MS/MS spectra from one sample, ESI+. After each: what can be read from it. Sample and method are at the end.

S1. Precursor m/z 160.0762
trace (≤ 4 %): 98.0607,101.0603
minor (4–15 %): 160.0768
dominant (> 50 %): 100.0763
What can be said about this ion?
The ion is C10H10NO+. Collision energy 50.

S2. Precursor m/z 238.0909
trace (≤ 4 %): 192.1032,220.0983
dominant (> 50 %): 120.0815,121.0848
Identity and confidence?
Tentative composition C11H13N2O4+. The selected precursor is its M+1 isotope peak. Collision energy 30.

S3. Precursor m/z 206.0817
major (15–50 %): 58.0655 [C3H8N+ (loss of C8H4O3)],61.0110,67.0547 [C5H7+ (loss of C6H5NO3)],120.0815 [C8H10N+ (loss of C3H2O3)],130.0660 [C9H8N+ (loss of C2H4O3)],132.0816 [C9H10N+ (loss of C2H2O3)],133.0894 [C9H11N+•],146.0976,160.0768 [C10H10NO+ (loss of CH2O2)],160.1135,178.0872 [C10H12NO2+ (loss of CO)],206.0833 [C11H12NO3+ precursor]
dominant (> 50 %): 76.0762,162.0924 [C10H12NO+ (loss of CO2)]
Which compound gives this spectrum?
The ion is C11H12NO3+. (p = 0.99). Collision energy 50.

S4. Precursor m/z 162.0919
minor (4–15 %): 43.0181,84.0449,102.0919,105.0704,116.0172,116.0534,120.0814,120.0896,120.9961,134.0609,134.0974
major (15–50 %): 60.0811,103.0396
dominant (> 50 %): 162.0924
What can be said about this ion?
Tentative composition C10H12NO+. Collision energy 40.

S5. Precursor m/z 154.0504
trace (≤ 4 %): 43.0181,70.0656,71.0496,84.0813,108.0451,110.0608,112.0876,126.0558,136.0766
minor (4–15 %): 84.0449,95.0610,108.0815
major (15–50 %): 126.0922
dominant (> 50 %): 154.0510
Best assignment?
Likely formula C7H7NO3 ([M+H]+, ion C7H8NO3+). Collision energy 40.

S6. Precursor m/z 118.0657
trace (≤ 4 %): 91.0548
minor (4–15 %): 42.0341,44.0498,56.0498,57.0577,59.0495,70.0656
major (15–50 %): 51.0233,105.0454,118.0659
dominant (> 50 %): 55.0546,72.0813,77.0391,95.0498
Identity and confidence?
Tentative composition C8H8N+. This spectrum alone may not be enough to confirm it. Some main peaks are unassigned, so the spectrum may be mixed. Collision energy 110.

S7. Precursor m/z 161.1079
trace (≤ 4 %): 113.0716,134.0972
minor (4–15 %): 161.1083 [C10H13N2+ precursor]
dominant (> 50 %): 144.0816 [C10H10N+ (loss of NH3)]
Which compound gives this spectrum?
Tentatively Tryptamine, NCCc1c[nH]c2ccccc12 (C10H12N2, [M+H]+). Class: Indoles and derivatives. (p = 0.69). Collision energy 20.
Ranked candidates for C10H12N2 [M+H]+: Tryptamine, NCCc1c[nH]c2ccccc12 (69%) | not listed (31%)

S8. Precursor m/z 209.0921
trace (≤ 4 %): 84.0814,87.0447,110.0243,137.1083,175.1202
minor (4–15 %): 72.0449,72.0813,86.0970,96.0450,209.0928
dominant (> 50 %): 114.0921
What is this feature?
Likely formula C10H12N2O3 ([M+H]+, ion C10H13N2O3+). Collision energy 30.

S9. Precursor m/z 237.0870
dominant (> 50 %): 120.0815 [C8H10N+ (loss of C3H3NO4)]
Best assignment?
Likely formula C11H12N2O4 ([M+H]+, ion C11H13N2O4+). A better scan would help confirm this. (p = 0.71). Collision energy 30.

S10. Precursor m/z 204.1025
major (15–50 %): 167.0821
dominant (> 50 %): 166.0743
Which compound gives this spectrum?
Tentative composition C12H14NO2+. A better scan would help confirm this. Some main peaks are unassigned, so the spectrum may be mixed. Collision energy 80.

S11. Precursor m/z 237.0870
dominant (> 50 %): 120.0814 [C8H10N+ (loss of C3H3NO4)]
What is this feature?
Likely formula C11H12N2O4 ([M+H]+, ion C11H13N2O4+). A better scan would help confirm this. (p = 0.71). Collision energy 30.

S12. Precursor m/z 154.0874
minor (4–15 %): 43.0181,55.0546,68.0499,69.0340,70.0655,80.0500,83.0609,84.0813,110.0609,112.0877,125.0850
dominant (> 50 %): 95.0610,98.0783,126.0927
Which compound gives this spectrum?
The ion is C8H12NO2+. Some main peaks are unassigned, so the spectrum may be mixed. Collision energy 80.

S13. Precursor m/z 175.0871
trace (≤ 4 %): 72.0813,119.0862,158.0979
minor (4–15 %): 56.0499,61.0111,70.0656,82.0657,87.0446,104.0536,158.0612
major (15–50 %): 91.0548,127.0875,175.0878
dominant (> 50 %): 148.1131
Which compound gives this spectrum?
Tentative composition C10H11N2O+. Collision energy 30.

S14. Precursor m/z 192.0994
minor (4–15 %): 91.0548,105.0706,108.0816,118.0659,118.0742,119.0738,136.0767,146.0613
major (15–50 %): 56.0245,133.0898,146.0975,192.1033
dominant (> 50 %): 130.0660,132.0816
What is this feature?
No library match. No confident formula. Low-mass fragments fit 118.0659 C8H8N+, 108.0816 C7H10N+. Collision energy 60.

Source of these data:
MS platform: Thermo Orbitrap Exploris 480
Extract: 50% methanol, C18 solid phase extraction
Clinical group: healthy control
Material: feces
This injection: chromatography: Reversed phase; CORTECS UPLC T3 (50 x 2.1mm, 1.6um); condition: Control; sample source: Fecal sample
Study: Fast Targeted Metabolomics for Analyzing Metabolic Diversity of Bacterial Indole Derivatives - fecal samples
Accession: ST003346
